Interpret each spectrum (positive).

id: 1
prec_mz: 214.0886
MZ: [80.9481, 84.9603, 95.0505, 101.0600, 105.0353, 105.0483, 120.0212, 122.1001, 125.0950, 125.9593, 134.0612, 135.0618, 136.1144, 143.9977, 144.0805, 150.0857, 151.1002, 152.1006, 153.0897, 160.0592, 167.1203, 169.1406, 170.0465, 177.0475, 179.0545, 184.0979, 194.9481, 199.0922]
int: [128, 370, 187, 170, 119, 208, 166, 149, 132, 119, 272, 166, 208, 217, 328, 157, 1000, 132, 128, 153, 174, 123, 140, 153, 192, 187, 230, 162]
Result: Tentative composition C10H16NO2S+. A better scan would help confirm this. Observed at 143 s.

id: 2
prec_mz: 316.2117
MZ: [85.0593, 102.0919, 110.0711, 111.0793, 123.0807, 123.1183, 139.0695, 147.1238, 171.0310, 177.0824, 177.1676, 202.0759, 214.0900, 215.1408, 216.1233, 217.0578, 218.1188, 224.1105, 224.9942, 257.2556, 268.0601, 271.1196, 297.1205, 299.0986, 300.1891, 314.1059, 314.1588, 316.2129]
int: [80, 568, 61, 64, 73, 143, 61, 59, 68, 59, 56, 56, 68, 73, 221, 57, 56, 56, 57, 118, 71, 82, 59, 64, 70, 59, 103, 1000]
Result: The ion is C16H30NO5+. A better scan would help confirm this. Observed at 143 s.

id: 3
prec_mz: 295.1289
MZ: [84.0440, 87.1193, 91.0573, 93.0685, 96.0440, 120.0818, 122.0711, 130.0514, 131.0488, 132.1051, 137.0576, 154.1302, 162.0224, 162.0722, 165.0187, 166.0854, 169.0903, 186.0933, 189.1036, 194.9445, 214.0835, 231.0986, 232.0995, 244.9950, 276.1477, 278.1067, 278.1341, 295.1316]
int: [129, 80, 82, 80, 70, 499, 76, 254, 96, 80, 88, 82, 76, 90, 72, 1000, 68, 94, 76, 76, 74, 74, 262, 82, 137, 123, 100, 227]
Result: The ion is C14H19N2O5+. Observed at 144 s.

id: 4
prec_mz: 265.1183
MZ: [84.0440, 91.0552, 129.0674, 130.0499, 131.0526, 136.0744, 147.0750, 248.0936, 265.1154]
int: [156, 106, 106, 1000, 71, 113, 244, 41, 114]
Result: Tentatively Phenylacetylglutamine, NC(=O)CCC(NC(=O)Cc1ccccc1)C(=O)O (C13H16N2O4, [M+H]+). Class: Carboxylic acids and derivatives. A better scan would help confirm this. Estimated probability 0.52. Observed at 144 s.
Structure candidates for C13H16N2O4 [M+H]+, most likely first: 0.52 Phenylacetylglutamine, NC(=O)CCC(NC(=O)Cc1ccccc1)C(=O)O; 0.48 something else
Peak formulas, by exact mass: 130.0499: C5H8NO3+ (C8H9NO lost); 91.0552: C7H7+ (C6H10N2O4 lost); 84.0440: C4H6NO+ (C9H11NO3 lost)

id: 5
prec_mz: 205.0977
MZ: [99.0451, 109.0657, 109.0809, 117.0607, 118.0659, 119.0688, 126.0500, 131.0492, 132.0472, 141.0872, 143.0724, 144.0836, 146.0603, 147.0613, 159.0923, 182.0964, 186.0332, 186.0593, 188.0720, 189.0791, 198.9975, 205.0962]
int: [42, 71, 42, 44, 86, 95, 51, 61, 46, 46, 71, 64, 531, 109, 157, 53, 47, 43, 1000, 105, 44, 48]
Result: The ion is C11H13N2O2+. A better scan would help confirm this. Observed at 144 s.

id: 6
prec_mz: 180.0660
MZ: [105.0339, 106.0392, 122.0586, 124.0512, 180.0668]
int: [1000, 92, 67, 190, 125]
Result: The ion is C9H10NO3+. A better scan would help confirm this. Estimated probability 0.98. Observed at 145 s.
Peak formulas, by exact mass: 180.0668: C9H10NO3+ (precursor); 124.0512: C7H8O2+•; 105.0339: C7H5O+ (C2H5NO2 lost)

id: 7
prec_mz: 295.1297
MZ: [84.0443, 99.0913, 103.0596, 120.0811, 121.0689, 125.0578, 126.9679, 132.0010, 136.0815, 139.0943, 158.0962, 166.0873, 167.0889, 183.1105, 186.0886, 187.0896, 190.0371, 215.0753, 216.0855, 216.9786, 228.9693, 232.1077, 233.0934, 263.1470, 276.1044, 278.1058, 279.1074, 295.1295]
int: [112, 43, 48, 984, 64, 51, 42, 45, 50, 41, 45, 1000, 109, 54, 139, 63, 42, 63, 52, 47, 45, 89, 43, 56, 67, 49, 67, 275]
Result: Tentatively Glutamylphenylalanine, NC(CCC(=O)NC(Cc1ccccc1)C(=O)O)C(=O)O (C14H18N2O5, [M+H]+). Estimated probability 0.56. Observed at 146 s.
Structure candidates for C14H18N2O5 [M+H]+, most likely first: 0.56 Glutamylphenylalanine, NC(CCC(=O)NC(Cc1ccccc1)C(=O)O)C(=O)O; 0.44 something else
Peak formulas, by exact mass: 295.1295: C14H19N2O5+ (precursor); 166.0873: C9H12NO2+ (C5H7NO3 lost); 158.0962: C11H12N+ (C3H7NO5 lost); 120.0811: C8H10N+ (C6H9NO5 lost); 99.0913: C5H11N2+ (C9H8O5 lost); 84.0443: C4H6NO+

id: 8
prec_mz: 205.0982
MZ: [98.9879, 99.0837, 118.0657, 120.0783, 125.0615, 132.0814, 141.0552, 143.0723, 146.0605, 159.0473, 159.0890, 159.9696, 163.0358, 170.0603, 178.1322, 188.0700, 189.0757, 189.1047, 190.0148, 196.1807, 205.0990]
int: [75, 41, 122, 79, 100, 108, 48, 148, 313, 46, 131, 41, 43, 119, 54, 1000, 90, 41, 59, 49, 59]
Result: [M+H]+ of C11H12N2O2, probably Tryptophan, NC(Cc1c[nH]c2ccccc12)C(=O)O. A better scan would help confirm this. Estimated probability 0.78. Observed at 146 s.
Structure candidates for C11H12N2O2 [M+H]+, most likely first: 0.78 Tryptophan, NC(Cc1c[nH]c2ccccc12)C(=O)O; 0.22 something else
Peak formulas, by exact mass: 205.0990: C11H13N2O2+ (precursor); 188.0700: C11H10NO2+ (NH3 lost); 170.0603: C11H8NO+ (H2O + NH3 lost); 146.0605: C9H8NO+ (C2H5NO lost); 143.0723: C10H9N+•; 132.0814: C9H10N+ (*Cc1c[nH]c2ccccc12); 118.0657: C8H8N+ (*c1c[nH]c2ccccc12)

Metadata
Sample origin: Homo sapiens
MS platform: maXis 4G
Study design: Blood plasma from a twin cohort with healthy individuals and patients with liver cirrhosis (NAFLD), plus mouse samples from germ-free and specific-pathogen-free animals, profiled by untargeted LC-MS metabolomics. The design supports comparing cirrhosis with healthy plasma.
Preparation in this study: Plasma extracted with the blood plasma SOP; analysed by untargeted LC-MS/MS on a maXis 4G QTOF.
Material: blood plasma
Clinical group: healthy
Data set: Nobel twin study blood plasma
Repository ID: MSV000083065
